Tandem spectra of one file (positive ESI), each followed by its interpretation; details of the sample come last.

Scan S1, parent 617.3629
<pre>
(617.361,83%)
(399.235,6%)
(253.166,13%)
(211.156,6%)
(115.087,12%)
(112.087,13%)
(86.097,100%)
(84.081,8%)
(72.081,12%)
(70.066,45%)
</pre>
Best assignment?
Likely formula C26H48N8O9 ([M+H]+, ion C26H49N8O9+). Eluted at 133 s.
Assigned peaks: 70.066 C4H8N+ | 72.081 C4H10N+ | 84.081 C5H10N+ | 86.097 C5H12N+ | 112.087 C5H10N3+ | 115.087 C5H11N2O+ | 211.156 C10H19N4O+ | 617.361 C26H49N8O9+ precursor

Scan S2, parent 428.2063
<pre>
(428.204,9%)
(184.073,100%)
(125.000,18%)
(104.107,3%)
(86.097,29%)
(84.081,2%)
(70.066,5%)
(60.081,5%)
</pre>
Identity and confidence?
Probably LPC 9:1;O2, C17H34NO9P, as [M+H]+. Eluted at 133 s.
Assigned peaks: 60.081 C3H10N+ | 70.066 C4H8N+ | 86.097 C5H12N+ | 125.000 C2H6O4P+ | 184.073 C5H15NO4P+ | 428.204 C17H35NO9P+ precursor

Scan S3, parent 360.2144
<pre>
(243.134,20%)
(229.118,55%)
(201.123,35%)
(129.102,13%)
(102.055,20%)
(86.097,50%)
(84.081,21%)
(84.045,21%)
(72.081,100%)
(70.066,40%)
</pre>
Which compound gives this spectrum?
Best ion formula, uncertain: C21H30NO4+. This spectrum alone may not be enough to confirm it. Eluted at 134 s.
Assigned peaks: 70.066 C4H8N+ | 72.081 C4H10N+ | 84.045 C4H6NO+ | 84.081 C5H10N+ | 86.097 C5H12N+ | 102.055 C4H8NO2+

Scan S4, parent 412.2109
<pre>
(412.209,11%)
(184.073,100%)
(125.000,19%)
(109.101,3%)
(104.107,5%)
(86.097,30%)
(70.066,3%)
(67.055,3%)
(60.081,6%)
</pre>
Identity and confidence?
Tentatively the lipid LPC 9:1;O (C17H34NO8P, [M+H]+). Eluted at 134 s.
Assigned peaks: 60.081 C3H10N+ | 86.097 C5H12N+ | 104.107 C5H14NO+ | 125.000 C2H6O4P+ | 184.073 C5H15NO4P+ | 412.209 C17H35NO8P+ precursor

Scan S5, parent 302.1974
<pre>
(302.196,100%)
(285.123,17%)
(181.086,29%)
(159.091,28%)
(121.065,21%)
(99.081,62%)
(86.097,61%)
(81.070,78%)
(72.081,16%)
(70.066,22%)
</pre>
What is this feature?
Likely formula C15H27NO5 ([M+H]+, ion C15H28NO5+). Eluted at 135 s.
Candidates for C15H27NO5 [M+H]+, with the chance of each: CC1CCCC(CC(=O)OC(CC(=O)[O-])C[N+](C)(C)C)O1 (in silico) (12%) | something else (88%)
Assigned peaks: 70.066 C4H8N+ | 72.081 C4H10N+ | 81.070 C6H9+ | 86.097 C5H12N+ | 99.081 C6H11O+ | 121.065 C8H9O+ | 302.196 C15H28NO5+ precursor

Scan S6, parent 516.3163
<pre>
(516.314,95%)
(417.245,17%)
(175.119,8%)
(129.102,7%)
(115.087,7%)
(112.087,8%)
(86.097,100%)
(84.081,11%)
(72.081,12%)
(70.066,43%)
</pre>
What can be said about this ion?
Likely formula C22H41N7O7 ([M+H]+, ion C22H42N7O7+). Eluted at 136 s.
Assigned peaks: 70.066 C4H8N+ | 72.081 C4H10N+ | 84.081 C5H10N+ | 86.097 C5H12N+ | 112.087 C5H10N3+ | 115.087 C5H11N2O+ | 129.102 C6H13N2O+ | 175.119 C6H15N4O2+ | 417.245 C17H33N6O6+ | 516.314 C22H42N7O7+ precursor

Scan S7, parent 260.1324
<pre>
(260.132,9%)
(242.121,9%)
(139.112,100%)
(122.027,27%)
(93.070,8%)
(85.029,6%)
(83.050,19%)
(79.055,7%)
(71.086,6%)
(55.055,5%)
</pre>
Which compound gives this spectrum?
Likely formula C12H21NO3S ([M+H]+, ion C12H22NO3S+). Eluted at 136 s.
Assigned peaks: 55.055 C4H7+ | 71.086 C5H11+ | 79.055 C6H7+ | 83.050 C5H7O+ | 85.029 C4H5O2+ | 93.070 C7H9+ | 122.027 C3H8NO2S+ | 139.112 C9H15O+ | 242.121 C12H20NO2S+ | 260.132 C12H22NO3S+ precursor

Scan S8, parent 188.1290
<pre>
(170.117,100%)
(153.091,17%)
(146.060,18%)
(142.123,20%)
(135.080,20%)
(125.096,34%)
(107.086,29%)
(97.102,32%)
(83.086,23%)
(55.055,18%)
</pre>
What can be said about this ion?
Likely formula C9H17NO3 ([M+H]+, ion C9H18NO3+). Eluted at 136 s.
Candidates for C9H17NO3 [M+H]+, with the chance of each: 8-amino-7-oxononanoic acid, CC(N)C(=O)CCCCCC(=O)O (6%) | 9-amino-9-oxononanoic acid, NC(=O)CCCCCCCC(=O)O (6%) | something else (88%)
Assigned peaks: 55.055 C4H7+ | 83.086 C6H11+ | 97.102 C7H13+ | 107.086 C8H11+ | 125.096 C8H13O+ | 135.080 C9H11O+ | 142.123 C8H16NO+ | 153.091 C9H13O2+ | 170.117 C9H16NO2+

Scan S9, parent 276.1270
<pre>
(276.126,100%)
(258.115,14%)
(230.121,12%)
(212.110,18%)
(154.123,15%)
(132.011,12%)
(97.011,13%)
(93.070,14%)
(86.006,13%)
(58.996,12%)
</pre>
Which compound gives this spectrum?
Tentatively 2-(7-carboxyheptyl)-1,3-thiazolidine-4-carboxylic acid, O=C(O)CCCCCCCC1NC(C(=O)O)CS1 (C12H21NO4S, [M+H]+). Likely class: Carboxylic acids and derivatives. Eluted at 137 s.
Candidates for C12H21NO4S [M+H]+, with the chance of each: 2-(7-carboxyheptyl)-1,3-thiazolidine-4-carboxylic acid, O=C(O)CCCCCCCC1NC(C(=O)O)CS1 (68%) | something else (32%)
Assigned peaks: 58.996 C2H3S+ | 86.006 C3H4NS+ | 93.070 C7H9+ | 97.011 C5H5S+ | 132.011 C4H6NO2S+ | 154.123 C9H16NO+ | 212.110 C11H18NOS+ | 230.121 C11H20NO2S+ | 258.115 C12H20NO3S+ | 276.126 C12H22NO4S+ precursor

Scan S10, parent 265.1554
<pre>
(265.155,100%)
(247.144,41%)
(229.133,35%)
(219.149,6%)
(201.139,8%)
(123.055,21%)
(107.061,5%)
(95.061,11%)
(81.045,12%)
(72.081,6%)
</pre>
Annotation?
Likely formula C14H20N2O3 ([M+H]+, ion C14H21N2O3+). Eluted at 137 s.
Assigned peaks: 72.081 C4H10N+ | 81.045 C4H5N2+ | 95.061 C5H7N2+ | 107.061 C6H7N2+ | 123.055 C6H7N2O+ | 201.139 C13H17N2+ | 219.149 C13H19N2O+ | 229.133 C14H17N2O+ | 247.144 C14H19N2O2+ | 265.155 C14H21N2O3+ precursor

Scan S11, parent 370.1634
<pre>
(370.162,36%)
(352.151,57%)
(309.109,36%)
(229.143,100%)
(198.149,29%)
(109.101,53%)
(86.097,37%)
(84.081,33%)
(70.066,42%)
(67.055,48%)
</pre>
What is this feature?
Tentatively the lipid LPE 9:1;O (C14H28NO8P, [M+H]+). Eluted at 137 s.
Assigned peaks: 67.055 C5H7+ | 70.066 C4H8N+ | 84.081 C5H10N+ | 86.097 C5H12N+ | 109.101 C8H13+ | 198.149 C11H20NO2+ | 229.143 C12H21O4+ | 309.109 C12H22O7P+ | 352.151 C14H27NO7P+ | 370.162 C14H29NO8P+ precursor

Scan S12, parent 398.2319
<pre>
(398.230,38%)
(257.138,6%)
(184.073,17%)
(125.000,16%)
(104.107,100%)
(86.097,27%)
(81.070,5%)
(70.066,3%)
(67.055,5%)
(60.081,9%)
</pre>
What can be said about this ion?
Probably LPC 9:0, C17H36NO7P, as [M+H]+. Eluted at 139 s.
Assigned peaks: 60.081 C3H10N+ | 67.055 C5H7+ | 81.070 C6H9+ | 86.097 C5H12N+ | 104.107 C5H14NO+ | 125.000 C2H6O4P+ | 184.073 C5H15NO4P+ | 398.230 C17H37NO7P+ precursor

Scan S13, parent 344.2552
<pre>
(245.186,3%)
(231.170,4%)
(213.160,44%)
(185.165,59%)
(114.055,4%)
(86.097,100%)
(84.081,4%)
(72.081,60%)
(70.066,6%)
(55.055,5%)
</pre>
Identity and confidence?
Tentatively Val-Leu-Ile, CCC(C)C(NC(=O)C(CC(C)C)NC(=O)C(N)C(C)C)C(=O)O or a related isomer (C17H33N3O4, [M+H]+). Eluted at 140 s.
Candidates for C17H33N3O4 [M+H]+, with the chance of each: Val-Ile-Ile, CCC(C)C(NC(=O)C(NC(=O)C(N)C(C)C)C(C)CC)C(=O)O (6%) | Val-Ile-Leu, CCC(C)C(NC(=O)C(N)C(C)C)C(=O)NC(CC(C)C)C(=O)O (4%) | Val-Leu-Ile, CCC(C)C(NC(=O)C(CC(C)C)NC(=O)C(N)C(C)C)C(=O)O (3%) | something else (87%)
Assigned peaks: 55.055 C4H7+ | 70.066 C4H8N+ | 72.081 C4H10N+ | 86.097 C5H12N+ | 114.055 C5H8NO2+ | 185.165 C10H21N2O+ | 213.160 C11H21N2O2+

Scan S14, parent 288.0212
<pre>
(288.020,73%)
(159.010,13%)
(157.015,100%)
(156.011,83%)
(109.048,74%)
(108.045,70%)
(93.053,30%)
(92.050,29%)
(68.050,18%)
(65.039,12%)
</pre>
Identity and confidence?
Best ion formula, uncertain: C10H11ClN3O3S+. A better scan would help confirm this. Eluted at 141 s.
Assigned peaks: 65.039 C5H5+ | 68.050 C4H6N+ | 92.050 C6H6N+ | 108.045 C6H6NO+ | 156.011 C6H6NO2S+ | 159.010 C4H5N3O2S+• | 288.020 C10H11ClN3O3S+ precursor

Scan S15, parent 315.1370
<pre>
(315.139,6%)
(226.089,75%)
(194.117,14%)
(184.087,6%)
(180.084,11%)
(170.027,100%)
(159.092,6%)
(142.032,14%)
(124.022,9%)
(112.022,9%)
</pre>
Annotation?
Best ion formula, uncertain: C14H23N2O4S+. This ion alone may not settle the call. Eluted at 142 s.
Assigned peaks: 112.022 C5H6NS+ | 124.022 C6H6NS+ | 142.032 C6H8NOS+ | 159.092 C10H11N2+ | 170.027 C7H8NO2S+ | 180.084 C10H14NS+ | 194.117 C11H16NO2+ | 226.089 C11H16NO2S+ | 315.139 C14H23N2O4S+ precursor

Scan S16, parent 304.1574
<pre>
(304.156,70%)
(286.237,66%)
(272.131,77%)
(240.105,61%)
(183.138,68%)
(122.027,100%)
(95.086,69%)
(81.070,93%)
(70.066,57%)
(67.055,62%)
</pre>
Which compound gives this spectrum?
Best ion formula, uncertain: C14H26NO4S+. Eluted at 143 s.
Candidates for C14H25NO4S [M+H]+, with the chance of each: CC1=CC(CNS(C)(=O)=O)C(C(C)C)CC1CC(=O)O (10%) | something else (90%)
Assigned peaks: 67.055 C5H7+ | 70.066 C4H8N+ | 81.070 C6H9+ | 95.086 C7H11+ | 122.027 C3H8NO2S+ | 183.138 C11H19O2+ | 272.131 C13H22NO3S+ | 304.156 C14H26NO4S+ precursor

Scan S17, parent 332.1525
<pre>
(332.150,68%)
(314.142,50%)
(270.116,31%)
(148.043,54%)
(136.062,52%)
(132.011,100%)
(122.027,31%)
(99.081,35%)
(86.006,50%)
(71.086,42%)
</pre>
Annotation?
Fragments with one fitting formula: 99.081 C6H11O+, 71.086 C5H11+. Eluted at 143 s.

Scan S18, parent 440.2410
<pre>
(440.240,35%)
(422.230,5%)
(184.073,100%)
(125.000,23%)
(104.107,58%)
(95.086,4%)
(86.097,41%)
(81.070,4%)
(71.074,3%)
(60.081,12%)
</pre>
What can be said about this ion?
Tentatively the lipid PC 11:0 (C19H38NO8P, [M+H]+). Eluted at 144 s.
Assigned peaks: 60.081 C3H10N+ | 86.097 C5H12N+ | 95.086 C7H11+ | 104.107 C5H14NO+ | 125.000 C2H6O4P+ | 184.073 C5H15NO4P+ | 422.230 C19H37NO7P+ | 440.240 C19H39NO8P+ precursor

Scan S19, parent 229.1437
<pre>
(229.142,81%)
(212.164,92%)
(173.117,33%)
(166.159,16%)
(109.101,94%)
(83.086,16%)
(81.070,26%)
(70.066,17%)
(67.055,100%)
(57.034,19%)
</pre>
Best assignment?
Neutral losses: C6H10O4 to 83.086. Fragments with one fitting formula: 166.159 C11H20N+, 109.101 C8H13+, 83.086 C6H11+, 81.070 C6H9+, 70.066 C4H8N+, 67.055 C5H7+, 57.034 C3H5O+. Commonly read as 70.066 (proline immonium), though other structures fit. Eluted at 144 s.

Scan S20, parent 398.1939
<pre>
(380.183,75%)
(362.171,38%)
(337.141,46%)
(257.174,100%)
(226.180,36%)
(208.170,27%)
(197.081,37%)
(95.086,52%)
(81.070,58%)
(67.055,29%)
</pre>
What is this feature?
Fragments with one fitting formula: 95.086 C7H11+, 81.070 C6H9+, 67.055 C5H7+. Ranked ion formulas (unconfirmed): C21H29NNaO5+, score 0.21. Eluted at 145 s.

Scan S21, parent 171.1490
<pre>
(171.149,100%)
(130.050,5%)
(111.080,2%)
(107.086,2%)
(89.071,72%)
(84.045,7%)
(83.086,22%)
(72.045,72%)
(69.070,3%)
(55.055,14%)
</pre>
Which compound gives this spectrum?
Tentatively 3-Cyclohexyl-1,1-dimethylurea, CN(C)C(=O)NC1CCCCC1 (C9H18N2O, [M+H]+). Eluted at 148 s.
Candidates for C9H18N2O [M+H]+, with the chance of each: 3-Cyclohexyl-1,1-dimethylurea, CN(C)C(=O)NC1CCCCC1 (54%) | something else (46%)
Assigned peaks: 55.055 C4H7+ | 72.045 C3H6NO+ | 83.086 C6H11+ | 84.045 C4H6NO+ | 89.071 C3H9N2O+ | 171.149 C9H19N2O+ precursor

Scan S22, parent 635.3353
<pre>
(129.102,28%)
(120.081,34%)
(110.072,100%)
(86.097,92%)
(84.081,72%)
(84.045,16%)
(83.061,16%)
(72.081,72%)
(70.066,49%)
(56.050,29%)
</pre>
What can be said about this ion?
Fragments with one fitting formula: 120.081 C8H10N+, 110.072 C5H8N3+, 86.097 C5H12N+, 84.081 C5H10N+, 84.045 C4H6NO+, 83.061 C4H7N2+, 72.081 C4H10N+, 70.066 C4H8N+, 56.050 C3H6N+. Commonly read as 120.081 (phenylalanine immonium), 110.072 (histidine immonium), 86.097 (leucine or isoleucine immonium), though other structures fit. Eluted at 149 s.

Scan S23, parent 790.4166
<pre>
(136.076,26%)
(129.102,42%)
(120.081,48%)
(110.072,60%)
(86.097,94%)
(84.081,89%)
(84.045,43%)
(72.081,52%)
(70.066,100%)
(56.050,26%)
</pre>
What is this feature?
Fragments with one fitting formula: 120.081 C8H10N+, 110.072 C5H8N3+, 86.097 C5H12N+, 84.081 C5H10N+, 84.045 C4H6NO+, 72.081 C4H10N+, 70.066 C4H8N+, 56.050 C3H6N+. Commonly read as 120.081 (phenylalanine immonium), 110.072 (histidine immonium), 86.097 (leucine or isoleucine immonium), though other structures fit. Eluted at 152 s.

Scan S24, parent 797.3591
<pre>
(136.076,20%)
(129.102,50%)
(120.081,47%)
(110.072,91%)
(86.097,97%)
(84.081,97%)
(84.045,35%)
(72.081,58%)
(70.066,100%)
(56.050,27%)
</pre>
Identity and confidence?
Fragments with one fitting formula: 120.081 C8H10N+, 110.072 C5H8N3+, 86.097 C5H12N+, 84.081 C5H10N+, 84.045 C4H6NO+, 72.081 C4H10N+, 70.066 C4H8N+, 56.050 C3H6N+. Commonly read as 120.081 (phenylalanine immonium), 110.072 (histidine immonium), 86.097 (leucine or isoleucine immonium), though other structures fit. Eluted at 152 s.

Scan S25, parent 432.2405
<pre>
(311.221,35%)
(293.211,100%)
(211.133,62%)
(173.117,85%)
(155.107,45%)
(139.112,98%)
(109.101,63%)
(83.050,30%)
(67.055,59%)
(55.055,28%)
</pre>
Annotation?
Ranked ion formulas (unconfirmed): C21H38NO6S+, score 0.89. Top candidate: [M+H]+ of C21H37NO6S. If C21H38NO6S+: main product ions: 311.221 C18H31O4+, 293.211 C18H29O3+, 211.133 C12H19O3+, 173.117 C9H17O3+, 155.107 C9H15O2+, 139.112 C9H15O+, 109.101 C8H13+, 83.050 C5H7O+, 67.055 C5H7+, 55.055 C4H7+. Eluted at 152 s.

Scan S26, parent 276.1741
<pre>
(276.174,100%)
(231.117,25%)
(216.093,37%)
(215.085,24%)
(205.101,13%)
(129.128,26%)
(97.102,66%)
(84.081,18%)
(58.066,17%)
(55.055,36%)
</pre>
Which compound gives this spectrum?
Tentatively cyclobenzaprine, CN(C)CCC=C1c2ccccc2C=Cc2ccccc21 (C20H21N, [M+H]+). Eluted at 153 s.
Candidates for C20H21N [M+H]+, with the chance of each: cyclobenzaprine, CN(C)CCC=C1c2ccccc2C=Cc2ccccc21 (54%) | something else (46%)
Assigned peaks: 55.055 C4H7+ | 58.066 C3H8N+ | 84.081 C5H10N+ | 97.102 C7H13+ | 205.101 C16H13+ | 216.093 C17H12+• | 231.117 C18H15+ | 276.174 C20H22N+ precursor

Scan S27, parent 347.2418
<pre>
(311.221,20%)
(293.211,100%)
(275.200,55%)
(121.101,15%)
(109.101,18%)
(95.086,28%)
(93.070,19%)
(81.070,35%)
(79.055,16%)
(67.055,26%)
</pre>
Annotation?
Likely formula C18H34O6 ([M+H]+, ion C18H35O6+). Eluted at 153 s.
Candidates for C18H34O6 [M+H]+, with the chance of each: Phloionic acid, O=C(O)CCCCCCCC(O)C(O)CCCCCCCC(=O)O (30%) | something else (70%)
Assigned peaks: 67.055 C5H7+ | 79.055 C6H7+ | 81.070 C6H9+ | 93.070 C7H9+ | 95.086 C7H11+ | 109.101 C8H13+ | 121.101 C9H13+ | 275.200 C18H27O2+ | 293.211 C18H29O3+ | 311.221 C18H31O4+

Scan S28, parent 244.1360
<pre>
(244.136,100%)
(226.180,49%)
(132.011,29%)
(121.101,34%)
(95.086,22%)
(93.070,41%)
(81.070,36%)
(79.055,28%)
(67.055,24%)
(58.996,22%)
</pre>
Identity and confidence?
Likely formula C12H21NO2S ([M+H]+, ion C12H22NO2S+). Eluted at 154 s.
Candidates for C12H21NO2S [M+H]+, with the chance of each: CCCCCC=CCC1NC(C(=O)O)CS1 (in silico) (18%) | something else (82%)
Assigned peaks: 58.996 C2H3S+ | 67.055 C5H7+ | 79.055 C6H7+ | 81.070 C6H9+ | 93.070 C7H9+ | 95.086 C7H11+ | 121.101 C9H13+ | 132.011 C4H6NO2S+ | 244.136 C12H22NO2S+ precursor

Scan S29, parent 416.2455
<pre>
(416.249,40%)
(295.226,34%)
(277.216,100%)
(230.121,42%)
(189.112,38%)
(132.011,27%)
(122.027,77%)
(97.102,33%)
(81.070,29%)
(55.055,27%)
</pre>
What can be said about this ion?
Likely formula C21H37NO5S ([M+H]+, ion C21H38NO5S+). Eluted at 155 s.
Assigned peaks: 55.055 C4H7+ | 81.070 C6H9+ | 97.102 C7H13+ | 122.027 C3H8NO2S+ | 132.011 C4H6NO2S+ | 189.112 C9H17O4+ | 230.121 C11H20NO2S+ | 277.216 C18H29O2+ | 295.226 C18H31O3+ | 416.249 C21H38NO5S+ precursor

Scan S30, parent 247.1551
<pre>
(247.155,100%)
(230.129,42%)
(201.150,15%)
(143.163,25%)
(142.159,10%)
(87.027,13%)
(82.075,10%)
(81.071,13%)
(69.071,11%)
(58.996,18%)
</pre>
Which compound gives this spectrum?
Best ion formula, uncertain: C12H24NO2S+. The selected precursor is its M+1 isotope peak. Eluted at 156 s.

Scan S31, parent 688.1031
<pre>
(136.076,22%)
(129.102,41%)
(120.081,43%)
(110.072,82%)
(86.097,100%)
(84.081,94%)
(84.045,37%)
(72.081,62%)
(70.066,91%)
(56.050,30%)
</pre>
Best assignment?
Fragments with one fitting formula: 120.081 C8H10N+, 110.072 C5H8N3+, 86.097 C5H12N+, 84.081 C5H10N+, 84.045 C4H6NO+, 72.081 C4H10N+, 70.066 C4H8N+, 56.050 C3H6N+. Commonly read as 120.081 (phenylalanine immonium), 110.072 (histidine immonium), 84.081 (lysine or pipecolate immonium), though other structures fit. Eluted at 157 s.

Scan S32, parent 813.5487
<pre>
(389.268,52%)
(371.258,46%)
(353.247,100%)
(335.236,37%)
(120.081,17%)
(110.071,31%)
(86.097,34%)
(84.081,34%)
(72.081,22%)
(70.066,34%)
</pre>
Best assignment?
Fragments with one fitting formula: 120.081 C8H10N+, 110.071 C5H8N3+, 86.097 C5H12N+, 84.081 C5H10N+, 72.081 C4H10N+, 70.066 C4H8N+. Commonly read as 120.081 (phenylalanine immonium), 110.071 (histidine immonium), 86.097 (leucine or isoleucine immonium), though other structures fit. Eluted at 157 s.

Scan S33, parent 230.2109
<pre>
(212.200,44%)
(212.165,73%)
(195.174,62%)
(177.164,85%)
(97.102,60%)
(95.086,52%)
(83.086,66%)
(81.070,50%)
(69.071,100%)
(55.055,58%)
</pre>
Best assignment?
Likely formula C13H27NO2 ([M+H]+, ion C13H28NO2+). Eluted at 158 s.
Candidates for C13H27NO2 [M+H]+, with the chance of each: NC(=O)CCCCCCCCCCCCO (in silico) (7%) | 13-amino-tridecanoic acid, NCCCCCCCCCCCCC(=O)O (5%) | 12-aminotridecanoic acid, CC(N)CCCCCCCCCCC(=O)O (5%) | something else (83%)
Assigned peaks: 55.055 C4H7+ | 69.071 C5H9+ | 81.070 C6H9+ | 83.086 C6H11+ | 95.086 C7H11+ | 97.102 C7H13+ | 177.164 C13H21+ | 195.174 C13H23O+

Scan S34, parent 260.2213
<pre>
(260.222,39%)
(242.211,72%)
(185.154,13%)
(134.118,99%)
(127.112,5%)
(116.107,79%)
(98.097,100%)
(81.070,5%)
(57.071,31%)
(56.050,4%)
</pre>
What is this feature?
Tentatively N,N-bis(2-hydroxypropyl)octanamide, CCCCCCCC(=O)N(CC(C)O)CC(C)O (C14H29NO3, [M+H]+). Likely class: Fatty Acyls. Eluted at 158 s.
Candidates for C14H29NO3 [M+H]+, with the chance of each: N,N-bis(2-hydroxypropyl)octanamide, CCCCCCCC(=O)N(CC(C)O)CC(C)O (66%) | something else (34%)
Assigned peaks: 56.050 C3H6N+ | 57.071 C4H9+ | 81.070 C6H9+ | 98.097 C6H12N+ | 116.107 C6H14NO+ | 127.112 C8H15O+ | 134.118 C6H16NO2+ | 185.154 C11H21O2+ | 242.211 C14H28NO2+ | 260.222 C14H30NO3+ precursor

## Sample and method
Organism: Golden Syrian hamster
Instrument: Q Exactive Plus
Study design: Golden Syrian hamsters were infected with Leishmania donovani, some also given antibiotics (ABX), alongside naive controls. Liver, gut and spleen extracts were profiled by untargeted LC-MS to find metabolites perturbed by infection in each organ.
Sample: treatment: no antibiotics; method: C8 column, positive mode, Q Exactive Plus; material: gut; health: uninfected
Data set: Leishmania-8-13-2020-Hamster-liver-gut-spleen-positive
